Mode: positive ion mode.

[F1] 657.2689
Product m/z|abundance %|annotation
657.2695|100|C37H38N4NaO6+ (precursor)
627.2593|5|C36H36N4NaO5+
626.2514|16|C36H35N4NaO5+•
625.2429|3|C36H34N4NaO5+
540.2139|7|
539.2083|3|C34H27N4O3+
525.1913|10|C31H26N4NaO3+
508.1922|1|C35H26NO3+
507.1776|9|C30H28NaO6+
481.1951|1|
Which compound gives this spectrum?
Likely formula C37H38N4O6 ([M+Na]+, ion C37H38N4NaO6+). Likely class: Tetrapyrroles and derivatives. Another ion of the same compound would help confirm this. Confidence 0.87. Elutes at 11.9 min.

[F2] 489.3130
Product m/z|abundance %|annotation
489.3134|53|C29H46O4P+ (precursor)
433.2509|100|C25H38O4P+
377.1883|35|C21H30O4P+
321.1257|8|C17H22O4P+
283.1464|5|C15H24O3P+
227.0841|6|C11H16O3P+
87.9770|3|
Which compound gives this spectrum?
Likely formula C29H45O4P ([M+H]+, ion C29H46O4P+). Confidence 0.87. Elutes at 12.3 min.
Chance of each structure for C29H45O4P [M+H]+: bis(2,4-ditert-butylphenyl) methyl phosphate, COP(=O)(Oc1ccc(C(C)(C)C)cc1C(C)(C)C)Oc1ccc(C(C)(C)C)cc1C(C)(C)C: 37% | something else: 63%

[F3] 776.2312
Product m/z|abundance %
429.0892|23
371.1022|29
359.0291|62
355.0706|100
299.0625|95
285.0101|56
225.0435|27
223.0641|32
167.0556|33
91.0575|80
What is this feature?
Likely siloxane background ion. Confidence 0.95. Elutes at 12.7 min.

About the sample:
Source given for the study: environmental samples
Instrument: Q Exactive
Material: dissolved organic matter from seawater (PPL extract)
Extract: solid phase extraction (PPL), methanol
Method: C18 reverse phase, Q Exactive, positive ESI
Dataset: Lab ETNP 2017 and 2018
MassIVE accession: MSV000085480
